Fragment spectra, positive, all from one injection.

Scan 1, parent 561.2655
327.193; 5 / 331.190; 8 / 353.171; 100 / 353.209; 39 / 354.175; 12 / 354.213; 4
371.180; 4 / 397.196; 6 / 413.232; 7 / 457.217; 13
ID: Formula: undetermined. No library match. tR 7.5 min.

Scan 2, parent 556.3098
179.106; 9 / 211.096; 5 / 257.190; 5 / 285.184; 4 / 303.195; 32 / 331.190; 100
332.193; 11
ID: Tentative composition C28H46NO10+. tR 7.5 min.
Peak formulas, by exact mass: 179.106 C11H15O2+; 211.096 C11H15O4+; 257.190 C18H25O+; 285.184 C19H25O2+; 303.195 C19H27O3+; 331.190 C20H27O4+

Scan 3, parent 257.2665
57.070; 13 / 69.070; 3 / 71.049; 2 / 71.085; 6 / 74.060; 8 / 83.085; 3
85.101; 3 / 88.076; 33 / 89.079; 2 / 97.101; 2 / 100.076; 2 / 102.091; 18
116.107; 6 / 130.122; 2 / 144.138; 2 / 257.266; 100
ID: Tentative composition C16H34NO+. What was isolated is the M+1 isotope of that ion. tR 7.8 min.

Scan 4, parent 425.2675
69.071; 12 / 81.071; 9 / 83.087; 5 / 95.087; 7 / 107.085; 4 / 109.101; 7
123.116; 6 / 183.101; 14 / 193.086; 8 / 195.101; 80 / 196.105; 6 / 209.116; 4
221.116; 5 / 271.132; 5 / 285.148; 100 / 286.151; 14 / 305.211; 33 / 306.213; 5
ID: Tentative composition C27H37O4+. tR 7.9 min.
Peak formulas, by exact mass: 107.085 C8H11+; 109.101 C8H13+; 123.116 C9H15+; 183.101 C10H15O3+; 193.086 C11H13O3+; 195.101 C11H15O3+; 209.116 C12H17O3+; 221.116 C13H17O3+; 271.132 C17H19O3+; 285.148 C18H21O3+; 305.211 C19H29O3+

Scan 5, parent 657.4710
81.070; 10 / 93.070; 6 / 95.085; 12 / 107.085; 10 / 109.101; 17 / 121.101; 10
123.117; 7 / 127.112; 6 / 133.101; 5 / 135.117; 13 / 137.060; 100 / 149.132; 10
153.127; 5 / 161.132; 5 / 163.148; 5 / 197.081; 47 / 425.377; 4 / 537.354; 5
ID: Ranked ion formulas (unconfirmed): C40H65O7+, score 0.87. Top candidate: [M+H]+ of C40H64O7. If C40H65O7+: assigned ions: 425.377 C30H49O+, 197.081 C10H13O4+, 163.148 C12H19+, 161.132 C12H17+, 153.127 C10H17O+, 149.132 C11H17+, 137.060 C8H9O2+, 135.117 C10H15+, 133.101 C10H13+, 127.112 C8H15O+, 123.117 C9H15+, 121.101 C9H13+, 109.101 C8H13+, 107.085 C8H11+, 95.085 C7H11+, 93.070 C7H9+, 81.070 C6H9+. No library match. tR 7.9 min.

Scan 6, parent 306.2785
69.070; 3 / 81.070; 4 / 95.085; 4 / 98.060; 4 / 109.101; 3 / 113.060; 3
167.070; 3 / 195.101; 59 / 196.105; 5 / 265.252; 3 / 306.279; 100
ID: Tentative composition C20H36NO+. Possibly formed in the source. tR 8.1 min.

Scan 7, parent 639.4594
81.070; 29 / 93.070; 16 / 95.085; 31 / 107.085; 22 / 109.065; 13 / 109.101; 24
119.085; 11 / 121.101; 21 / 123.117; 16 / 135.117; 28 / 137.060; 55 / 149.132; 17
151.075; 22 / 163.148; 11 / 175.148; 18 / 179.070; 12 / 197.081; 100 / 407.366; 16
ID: Tentative composition C38H64NaO6+. Another ion of the same compound would help confirm this. tR 8.1 min.
Peak formulas, by exact mass: 81.070 C6H9+; 93.070 C7H9+; 95.085 C7H11+; 107.085 C8H11+; 109.065 C7H9O+; 109.101 C8H13+; 119.085 C9H11+; 121.101 C9H13+; 123.117 C9H15+; 135.117 C10H15+; 137.060 C8H9O2+; 149.132 C11H17+; 151.075 C9H11O2+; 163.148 C12H19+; 175.148 C13H19+; 179.070 C10H11O3+; 197.081 C10H13O4+; 407.366 C30H47+

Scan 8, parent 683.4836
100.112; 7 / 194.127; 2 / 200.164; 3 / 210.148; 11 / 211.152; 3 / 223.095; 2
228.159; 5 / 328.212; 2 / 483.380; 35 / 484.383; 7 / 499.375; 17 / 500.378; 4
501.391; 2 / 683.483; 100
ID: Low-mass fragments fit 100.112 C6H14N+. Formula: undetermined. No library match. tR 8.4 min.

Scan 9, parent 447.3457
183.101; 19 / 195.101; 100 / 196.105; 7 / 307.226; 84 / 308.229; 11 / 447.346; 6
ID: Tentative composition C28H47O4+. tR 9.1 min.
Peak formulas, by exact mass: 183.101 C10H15O3+; 195.101 C11H15O3+; 307.226 C19H31O3+; 447.346 C28H47O4+ precursor

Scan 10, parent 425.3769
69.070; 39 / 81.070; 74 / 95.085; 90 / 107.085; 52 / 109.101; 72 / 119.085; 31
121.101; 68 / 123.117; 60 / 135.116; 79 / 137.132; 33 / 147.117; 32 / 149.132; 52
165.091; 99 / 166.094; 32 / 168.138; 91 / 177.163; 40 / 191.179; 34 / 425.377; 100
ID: Ion formula C30H49O+; adduct and structure open. tR 9.7 min.
Peak formulas, by exact mass: 69.070 C5H9+; 81.070 C6H9+; 95.085 C7H11+; 107.085 C8H11+; 109.101 C8H13+; 119.085 C9H11+; 121.101 C9H13+; 123.117 C9H15+; 135.116 C10H15+; 137.132 C10H17+; 147.117 C11H15+; 149.132 C11H17+; 177.163 C13H21+; 191.179 C14H23+; 425.377 C30H49O+ precursor

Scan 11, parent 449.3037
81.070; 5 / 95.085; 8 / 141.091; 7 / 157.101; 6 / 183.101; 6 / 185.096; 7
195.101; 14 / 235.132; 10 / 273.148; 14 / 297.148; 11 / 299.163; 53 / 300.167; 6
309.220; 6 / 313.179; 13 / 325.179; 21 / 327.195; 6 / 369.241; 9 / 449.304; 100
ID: Tentative composition C30H41O3+. tR 9.8 min.
Peak formulas, by exact mass: 81.070 C6H9+; 95.085 C7H11+; 141.091 C8H13O2+; 157.101 C12H13+; 183.101 C10H15O3+; 185.096 C13H13O+; 195.101 C11H15O3+; 235.132 C14H19O3+; 273.148 C17H21O3+; 297.148 C19H21O3+; 299.163 C19H23O3+; 309.220 C22H29O+; 313.179 C20H25O3+; 325.179 C21H25O3+; 327.195 C21H27O3+; 369.241 C24H33O3+ (loss of C6H8); 449.304 C30H41O3+ precursor

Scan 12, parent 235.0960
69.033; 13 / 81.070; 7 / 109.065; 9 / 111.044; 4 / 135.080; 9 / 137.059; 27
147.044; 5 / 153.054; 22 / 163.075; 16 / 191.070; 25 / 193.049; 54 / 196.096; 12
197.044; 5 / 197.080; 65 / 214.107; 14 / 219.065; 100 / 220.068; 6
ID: Ion C13H15O4+, likely [M+H]+ of C13H14O4; structure open. tR 10.4 min.
Peak formulas, by exact mass: 69.033 C4H5O+; 81.070 C6H9+; 109.065 C7H9O+; 111.044 C6H7O2+; 135.080 C9H11O+; 137.059 C8H9O2+ (loss of C5H6O2); 147.044 C9H7O2+ (loss of C4H8O2); 153.054 C8H9O3+ (loss of C5H6O); 163.075 C10H11O2+ (loss of C3H4O2); 191.070 C11H11O3+ (loss of C2H4O); 193.049 C10H9O4+ (loss of C3H6); 197.080 C10H13O4+ (loss of C3H2); 219.065 C12H11O4+ (loss of CH4)

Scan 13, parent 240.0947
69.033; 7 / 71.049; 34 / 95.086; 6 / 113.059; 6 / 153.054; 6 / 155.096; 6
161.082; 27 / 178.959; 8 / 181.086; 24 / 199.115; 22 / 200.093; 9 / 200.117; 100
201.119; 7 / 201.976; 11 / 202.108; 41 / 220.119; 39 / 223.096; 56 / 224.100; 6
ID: Low-mass fragments fit 161.082 C8H9N4+, 113.059 C6H9O2+, 71.049 C4H7O+, 69.033 C4H5O+. Formula: undetermined. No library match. tR 10.8 min.

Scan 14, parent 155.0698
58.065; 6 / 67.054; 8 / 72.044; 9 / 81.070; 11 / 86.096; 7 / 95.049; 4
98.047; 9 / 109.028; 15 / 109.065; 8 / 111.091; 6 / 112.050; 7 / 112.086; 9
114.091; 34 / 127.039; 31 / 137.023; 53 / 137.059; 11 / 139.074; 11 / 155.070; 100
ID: Losses from the precursor: H2O to 137.059, C2H4 to 127.039, C2H6O to 109.028, C2H2O3 to 81.070. Low-mass fragments fit 127.039 C6H7O3+, 112.050 C4H6N3O+, 109.065 C7H9O+, 109.028 C6H5O2+, 95.049 C6H7O+, 81.070 C6H9+, 67.054 C5H7+. Formula: undetermined. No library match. tR 11.3 min.

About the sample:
Sample origin: Alternaria
Mass spectrometer: Q Exactive
Preparation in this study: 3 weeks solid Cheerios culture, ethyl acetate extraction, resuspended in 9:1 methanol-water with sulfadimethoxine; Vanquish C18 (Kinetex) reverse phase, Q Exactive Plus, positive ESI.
Sample metadata: material: fungal culture extract; time: 3 weeks; method: C18 reverse phase, positive ESI, Q Exactive; extract: ethyl acetate
Dataset: Chemical and Genetic Fungal Diversity
Keywords: LCMS, ALTERNARIA
MassIVE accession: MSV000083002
